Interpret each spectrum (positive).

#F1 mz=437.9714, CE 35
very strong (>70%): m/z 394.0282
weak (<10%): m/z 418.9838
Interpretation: Likely inorganic or metal-containing ion. A better scan would help confirm this. (p = 0.78). RT 15.3 min.

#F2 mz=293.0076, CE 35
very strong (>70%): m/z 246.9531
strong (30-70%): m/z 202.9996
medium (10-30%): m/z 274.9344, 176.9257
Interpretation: Likely inorganic or metal-containing ion. (p = 0.65). RT 16.1 min.

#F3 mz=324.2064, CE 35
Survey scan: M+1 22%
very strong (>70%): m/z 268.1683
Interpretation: Tentative composition C20H26N3O+. A better scan would help confirm this. RT 16.1 min.

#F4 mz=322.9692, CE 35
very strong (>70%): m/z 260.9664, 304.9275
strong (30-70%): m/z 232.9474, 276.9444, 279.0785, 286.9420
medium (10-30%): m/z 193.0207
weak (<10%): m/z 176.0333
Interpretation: Likely inorganic or metal-containing ion. (p = 0.65). RT 16.3 min.

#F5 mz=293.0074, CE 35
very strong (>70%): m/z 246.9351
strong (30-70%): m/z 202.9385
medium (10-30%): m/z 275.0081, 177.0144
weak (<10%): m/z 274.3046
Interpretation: Likely inorganic or metal-containing ion. A better scan would help confirm this. (p = 0.78). RT 16.7 min.

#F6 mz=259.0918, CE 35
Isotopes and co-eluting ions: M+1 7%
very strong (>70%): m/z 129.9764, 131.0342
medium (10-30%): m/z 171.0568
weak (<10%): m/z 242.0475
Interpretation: Candidate ion formulas, none certain: C10H15N2O6+ (61% of fragment height). The first would be C10H14N2O6 as [M+H]+. Under C10H15N2O6+: peaks explained: 131.0342 C5H7O4+, 129.9764 C3NO5+. RT 17.0 min.

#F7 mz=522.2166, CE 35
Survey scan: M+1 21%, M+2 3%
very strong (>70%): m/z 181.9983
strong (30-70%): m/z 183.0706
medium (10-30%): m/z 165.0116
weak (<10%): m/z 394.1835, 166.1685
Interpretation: Unknown. RT 17.8 min.

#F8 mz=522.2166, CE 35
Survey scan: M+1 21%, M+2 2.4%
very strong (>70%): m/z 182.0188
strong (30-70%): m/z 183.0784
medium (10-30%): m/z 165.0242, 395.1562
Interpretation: Not annotated. RT 18.3 min.

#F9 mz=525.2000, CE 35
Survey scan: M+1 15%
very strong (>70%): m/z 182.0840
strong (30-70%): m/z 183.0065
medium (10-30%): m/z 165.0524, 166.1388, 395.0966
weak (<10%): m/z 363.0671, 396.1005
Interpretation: Not annotated. RT 18.7 min.

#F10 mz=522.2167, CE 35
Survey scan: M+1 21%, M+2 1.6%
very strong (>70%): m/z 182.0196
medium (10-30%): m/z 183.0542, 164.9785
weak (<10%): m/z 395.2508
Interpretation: Unassigned. RT 18.9 min.

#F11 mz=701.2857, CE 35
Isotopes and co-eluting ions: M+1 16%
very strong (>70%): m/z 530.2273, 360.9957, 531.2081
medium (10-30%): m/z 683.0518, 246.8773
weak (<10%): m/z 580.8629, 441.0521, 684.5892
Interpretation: Candidate ion formulas, none certain: C24H54N4O13PS2+ (78% of fragment height). RT 19.2 min.

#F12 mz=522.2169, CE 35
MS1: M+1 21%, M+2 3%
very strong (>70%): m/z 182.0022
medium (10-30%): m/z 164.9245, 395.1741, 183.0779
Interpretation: No annotation. RT 19.5 min.

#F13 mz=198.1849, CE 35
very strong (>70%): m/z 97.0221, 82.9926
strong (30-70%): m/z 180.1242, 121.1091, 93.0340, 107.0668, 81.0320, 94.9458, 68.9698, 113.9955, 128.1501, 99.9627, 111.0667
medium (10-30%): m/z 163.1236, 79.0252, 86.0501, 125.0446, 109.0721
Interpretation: Tentative composition C12H24NO+. Some main peaks are unassigned, so the spectrum may be mixed. RT 19.7 min.

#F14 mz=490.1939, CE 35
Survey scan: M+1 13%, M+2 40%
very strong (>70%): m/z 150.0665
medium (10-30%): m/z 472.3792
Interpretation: Candidate ion formulas, none certain: C20H33N3O9P+ (41% of fragment height). RT 20.3 min.

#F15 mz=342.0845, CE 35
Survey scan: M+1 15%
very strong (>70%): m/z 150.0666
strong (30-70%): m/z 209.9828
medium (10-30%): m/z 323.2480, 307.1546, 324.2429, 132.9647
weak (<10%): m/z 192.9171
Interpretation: Candidate ion formulas, none certain: C13H17N3O6P+ (34% of fragment height). RT 20.3 min.

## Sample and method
Listed for the study as a whole: Petroselinum crispum, blank sample
Mass spectrometer: LTQ-FT (Thermo Fisher Scientific)
This injection: treatment: cultivation shelf grown; tissue: root; cultivar: Paramount; organism: Petroselinum crispum
Dataset: LC-MS analysis of parsley
